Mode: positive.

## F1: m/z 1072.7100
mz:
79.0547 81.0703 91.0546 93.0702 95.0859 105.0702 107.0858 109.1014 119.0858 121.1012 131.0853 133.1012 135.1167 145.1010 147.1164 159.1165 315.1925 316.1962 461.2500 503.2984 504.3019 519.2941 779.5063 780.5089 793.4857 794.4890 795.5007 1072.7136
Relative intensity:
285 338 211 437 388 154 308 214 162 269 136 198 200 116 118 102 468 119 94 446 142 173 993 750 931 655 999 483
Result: Fragments with one fitting formula: 95.0859 C7H11+, 93.0702 C7H9+, 81.0703 C6H9+. No confident formula. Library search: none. Eluted at 584 s.

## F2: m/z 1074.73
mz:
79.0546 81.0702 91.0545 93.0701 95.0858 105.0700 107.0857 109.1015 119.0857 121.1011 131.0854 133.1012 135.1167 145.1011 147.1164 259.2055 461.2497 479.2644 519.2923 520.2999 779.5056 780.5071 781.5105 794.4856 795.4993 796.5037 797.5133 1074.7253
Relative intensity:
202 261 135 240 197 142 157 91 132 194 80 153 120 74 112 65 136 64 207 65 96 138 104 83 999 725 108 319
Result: Fragments with one fitting formula: 93.0701 C7H9+, 81.0702 C6H9+, 79.0546 C6H7+. No confident formula. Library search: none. Eluted at 585 s.

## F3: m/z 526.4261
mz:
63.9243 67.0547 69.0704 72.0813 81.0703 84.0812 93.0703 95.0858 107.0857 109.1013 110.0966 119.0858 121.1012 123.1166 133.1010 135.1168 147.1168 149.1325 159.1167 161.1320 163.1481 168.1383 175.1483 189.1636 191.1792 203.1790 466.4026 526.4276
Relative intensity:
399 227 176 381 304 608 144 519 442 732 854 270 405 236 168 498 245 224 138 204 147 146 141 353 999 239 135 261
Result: Fragments with one fitting formula: 110.0966 C7H12N+, 109.1013 C8H13+, 84.0812 C5H10N+. Possible markers: 84.0812 (lysine or pipecolate immonium). No confident formula. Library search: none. Eluted at 586 s.

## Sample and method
Source: Euphorbiaceae
MS platform: Q-Exactive Plus
Preparation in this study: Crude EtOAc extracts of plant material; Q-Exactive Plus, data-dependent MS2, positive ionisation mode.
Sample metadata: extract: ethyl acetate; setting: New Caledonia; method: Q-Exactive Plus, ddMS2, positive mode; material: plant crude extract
Dataset: New Caledonian Euphorbiaceae part1
